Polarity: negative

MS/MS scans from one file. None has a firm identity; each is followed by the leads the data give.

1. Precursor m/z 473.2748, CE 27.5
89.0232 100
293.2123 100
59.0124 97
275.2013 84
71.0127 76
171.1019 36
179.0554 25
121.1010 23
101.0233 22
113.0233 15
Best ion formula, uncertain: C24H41O9-. The call may need more than this one scan.

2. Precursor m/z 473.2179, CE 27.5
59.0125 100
Unknown.

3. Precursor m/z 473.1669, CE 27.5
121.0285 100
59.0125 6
Best ion formula, uncertain: C21H29O12-.

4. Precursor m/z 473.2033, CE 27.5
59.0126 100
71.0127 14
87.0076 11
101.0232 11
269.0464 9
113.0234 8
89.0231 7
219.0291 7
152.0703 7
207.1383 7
Formula candidates: C23H29N4O7- (score 0.16, explains 96%).

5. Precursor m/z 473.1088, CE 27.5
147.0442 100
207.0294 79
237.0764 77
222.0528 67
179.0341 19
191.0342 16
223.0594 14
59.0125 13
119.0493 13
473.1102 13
Unassigned.

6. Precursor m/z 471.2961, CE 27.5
277.2174 100 C18H29O2-
278.2202 10
78.9577 6
152.9951 5
Likely formula C25H44O8 ([M-H]-, ion C25H43O8-). Estimated probability 0.71.

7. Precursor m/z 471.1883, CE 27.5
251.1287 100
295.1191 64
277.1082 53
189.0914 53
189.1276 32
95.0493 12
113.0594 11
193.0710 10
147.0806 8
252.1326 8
Formula candidates: C23H27N4O7- (score 0.14, explains 87%).

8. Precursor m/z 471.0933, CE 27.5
427.1031 100 C22H19O9- loss of CO2
177.0185 42 C9H5O4-
161.0236 18 C9H5O3-
428.1066 16
471.0912 10 C23H19O11- (precursor)
397.0557 10 C20H13O9- loss of C3H6O2
190.0260 8
337.0346 8
365.0304 6
321.0399 5
Best ion formula, uncertain: C23H19O11-. Estimated probability 0.83.

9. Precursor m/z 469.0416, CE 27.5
407.0406 100 C21H11O9- loss of CH2O3
337.0718 81 C19H13O6-
363.0510 58 C20H11O7-
249.0919 45
293.0821 39
381.0614 37 C20H13O8- loss of C2O4
61.9870 37
425.0511 33 C21H13O10- loss of CO2
319.0610 31 C19H11O5-
275.0712 29 C18H11O3-
Best ion formula, uncertain: C22H13O12-. Estimated probability 0.83.

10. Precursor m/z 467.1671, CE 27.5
323.1247 100 C15H19N2O6-
189.0662 78 C10H9N2O2-
305.1143 67 C15H17N2O5-
161.0711 46 C9H9N2O-
57.0332 46
203.0820 33 C11H11N2O2-
175.0868 31 C10H11N2O-
59.0125 23
99.0440 23
160.0631 17
Best ion formula, uncertain: C21H27N2O10-. Estimated probability 0.63.

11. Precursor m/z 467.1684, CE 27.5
323.1249 100 C15H19N2O6-
189.0664 81 C10H9N2O2-
305.1143 50 C15H17N2O5-
161.0712 46 C9H9N2O-
203.0824 34 C11H11N2O2-
57.0333 31
59.0125 30
173.0449 30 C7H9O5-
175.0871 27 C10H11N2O-
191.0554 26 C7H11O6-
Best ion formula, uncertain: C21H27N2O10-. Estimated probability 0.63.

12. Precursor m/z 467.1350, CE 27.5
467.1347 100 C25H23O9- (precursor)
437.0877 24 C23H17O9- loss of C2H6
177.0186 11 C9H5O4-
393.0983 7 C22H17O7- loss of C3H6O2
409.0930 5 C22H17O8- loss of C3H6O
438.0903 4
452.1107 3 C24H20O9-•
381.0982 3 C21H17O7- loss of C4H6O2
121.0286 3 C7H5O2-
377.0661 2 C21H13O7- loss of C4H10O2
Best ion formula, uncertain: C25H23O9-. Estimated probability 0.57.

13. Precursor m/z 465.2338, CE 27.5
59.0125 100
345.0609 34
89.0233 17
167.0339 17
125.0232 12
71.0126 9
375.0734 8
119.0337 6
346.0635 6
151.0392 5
Composition C21H37O11-; not identified further.

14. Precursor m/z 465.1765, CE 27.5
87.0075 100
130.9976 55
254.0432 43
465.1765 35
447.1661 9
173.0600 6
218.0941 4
Likely formula C23H30O10 ([M-H]-, ion C23H29O10-).

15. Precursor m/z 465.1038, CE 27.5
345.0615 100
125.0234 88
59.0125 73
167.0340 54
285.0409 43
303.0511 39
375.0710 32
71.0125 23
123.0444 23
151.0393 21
Neutral losses: C6H10O5 to 303.0511, C6H12O6 to 285.0409.

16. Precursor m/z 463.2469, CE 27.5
295.2278 100 C18H31O3-
463.2465 16 C22H40O8P- (precursor)
195.1384 15 C12H19O2-
277.2173 14 C18H29O2-
296.2315 10
78.9577 7
110.9842 6
185.0214 5 C4H10O6P-
Likely formula C22H41O8P ([M-H]-, ion C22H40O8P-). Likely class: Glycerophospholipids. Estimated probability 0.84.
Chance of each structure for C22H41O8P [M-H]-: CCCCCC1OC1CC=CCCCCCCCC(=O)OCC(O)COP(=O)(O)OC (in silico), p=0.17 | CCCCCC(O)C=CC=CCCCCCCCC(=O)OC(CO)COP(=O)(O)OC (in silico), p=0.03 | not listed, p=0.80

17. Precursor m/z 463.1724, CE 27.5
373.1404 100 C19H21N2O6- loss of C3H6O3
463.1725 34 C22H27N2O9- (precursor)
329.1507 24 C18H21N2O4-
58.0047 23
146.0602 20 C9H8NO-
271.1445 16 C16H19N2O2-
204.0663 15 C11H10NO3-
374.1439 13
148.0759 11 C9H10NO-
385.1400 9 C20H21N2O6- loss of C2H6O3
Best ion formula, uncertain: C22H27N2O9-. Estimated probability 0.59.

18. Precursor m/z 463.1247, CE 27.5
343.0820 100 C18H15O7-
373.0927 51 C19H17O8- loss of C3H6O3
315.0874 50 C17H15O6-
123.0441 50 C7H7O2-
150.0313 35 C8H6O3-•
163.0392 32 C9H7O3-
149.0234 26 C8H5O3-
463.1250 25 C22H23O11- (precursor)
151.0391 24 C8H7O3-
345.0975 18 C18H17O7-
Likely formula C22H24O11 ([M-H]-, ion C22H23O11-). Estimated probability 0.89.
Chance of each structure for C22H24O11 [M-H]-: CC1C(=O)c2c(cc(O)c(C3OC(CO)C(O)C(O)C3O)c2O)OC1c1ccc(O)c(O)c1, p=0.32 | COc1cc2c(c(O)c1C1OC(CO)C(O)C(O)C1O)C(=O)CC(c1ccc(O)c(O)c1)O2, p=0.07 | Cc1ccc(C2Oc3cc(O)c(C4OC(CO)C(O)C(O)C4O)c(O)c3C(=O)C2O)cc1O, p=0.04 | COc1ccc(C2CC(=O)c3c(cc(O)c(C4OC(CO)C(O)C(O)C4O)c3O)O2)cc1O, p=0.04 | Cc1cc(C2Oc3cc(O)c(C4OC(CO)C(O)C(O)C4O)c(O)c3C(=O)C2O)ccc1O, p=0.03 | not listed, p=0.50

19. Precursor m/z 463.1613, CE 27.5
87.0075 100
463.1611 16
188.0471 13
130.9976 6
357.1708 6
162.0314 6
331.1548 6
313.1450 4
Formula candidates: C24H23N4O6- (score 0.67, explains 93%). The first would be C24H24N4O6 as [M-H]-. If C24H23N4O6-: peaks explained: 357.1708 C22H21N4O-, 188.0471 C9H6N3O2-, 162.0314 C7H4N3O2-.

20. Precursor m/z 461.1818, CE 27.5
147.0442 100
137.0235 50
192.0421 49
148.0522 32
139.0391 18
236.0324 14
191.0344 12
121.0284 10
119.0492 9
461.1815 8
Unknown.

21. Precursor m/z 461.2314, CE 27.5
293.2123 100 C18H29O3-
113.0961 15
461.2335 12 C22H38O8P- (precursor)
294.2155 11
185.0213 7 C4H10O6P-
78.9578 7
110.9842 6
57.0333 5
59.0126 4
Likely formula C22H39O8P ([M-H]-, ion C22H38O8P-). Estimated probability 0.86.
Chance of each structure for C22H39O8P [M-H]-: CCC=CCC1OC1CC=CCCCCCCCC(=O)OCC(O)COP(=O)(O)OC (in silico), p=0.15 | CCCCCC(=O)C=CC=CCCCCCCCC(=O)OCC(O)COP(=O)(O)OC (in silico), p=0.07 | not listed, p=0.78

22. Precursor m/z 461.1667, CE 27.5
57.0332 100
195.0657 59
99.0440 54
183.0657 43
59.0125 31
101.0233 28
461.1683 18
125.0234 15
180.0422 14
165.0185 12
Formula candidates: C21H25N4O8- (score 0.16, explains 93%).

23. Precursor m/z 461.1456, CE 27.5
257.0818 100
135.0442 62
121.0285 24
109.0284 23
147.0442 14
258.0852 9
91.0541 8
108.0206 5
Formula candidates: C24H21N4O6- (score 0.24, explains 90%).

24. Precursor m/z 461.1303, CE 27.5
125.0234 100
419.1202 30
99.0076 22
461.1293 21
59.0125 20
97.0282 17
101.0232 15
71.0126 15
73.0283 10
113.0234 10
Formula candidates: C20H21N4O9- (score 0.16, explains 90%). Neutral losses: C2H2O to 419.1202.

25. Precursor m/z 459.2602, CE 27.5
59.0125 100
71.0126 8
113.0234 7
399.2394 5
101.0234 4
Formula candidates: C24H35N4O5- (score 0.14, explains 97%).

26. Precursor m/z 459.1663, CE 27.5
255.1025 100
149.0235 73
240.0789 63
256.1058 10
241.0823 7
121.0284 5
Formula candidates: C25H23N4O5- (score 0.15, explains 93%).

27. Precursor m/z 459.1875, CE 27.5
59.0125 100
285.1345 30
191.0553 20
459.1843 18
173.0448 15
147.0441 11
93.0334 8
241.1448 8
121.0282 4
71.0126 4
Formula candidates: C22H27N4O7- (score 0.21, explains 93%).

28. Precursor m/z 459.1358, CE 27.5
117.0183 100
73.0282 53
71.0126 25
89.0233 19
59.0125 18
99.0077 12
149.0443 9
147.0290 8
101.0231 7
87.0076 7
Formula candidates: C17H23N4O11- (score 0.25, explains 92%).

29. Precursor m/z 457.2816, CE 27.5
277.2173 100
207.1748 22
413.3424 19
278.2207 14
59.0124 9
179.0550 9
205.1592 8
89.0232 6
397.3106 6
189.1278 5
Formula candidates: C25H37N4O4- (score 0.26, explains 63%).

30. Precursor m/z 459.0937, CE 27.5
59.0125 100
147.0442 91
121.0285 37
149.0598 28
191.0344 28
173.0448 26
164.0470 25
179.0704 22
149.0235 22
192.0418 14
Formula candidates: C23H15N4O7- (score 0.24, explains 93%).

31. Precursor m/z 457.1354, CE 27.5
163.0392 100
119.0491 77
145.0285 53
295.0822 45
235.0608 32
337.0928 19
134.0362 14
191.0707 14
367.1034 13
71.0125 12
Formula candidates: C21H21N4O8- (score 0.19, explains 97%). Neutral losses: C6H10O5 to 295.0822.

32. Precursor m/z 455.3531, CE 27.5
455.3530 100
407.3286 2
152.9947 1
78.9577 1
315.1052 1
Best ion formula, uncertain: C30H47O3-.

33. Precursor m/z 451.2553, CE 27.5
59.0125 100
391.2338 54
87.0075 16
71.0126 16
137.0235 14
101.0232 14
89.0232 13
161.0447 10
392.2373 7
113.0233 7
Formula candidates: C22H35N4O6- (score 0.19, explains 91%). Neutral losses: C2H4O2 to 391.2338.

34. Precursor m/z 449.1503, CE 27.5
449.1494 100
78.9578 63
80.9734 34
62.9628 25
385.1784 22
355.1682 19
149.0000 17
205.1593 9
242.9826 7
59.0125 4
Likely formula C19H32O8P2 ([M-H]-, ion C19H31O8P2-).
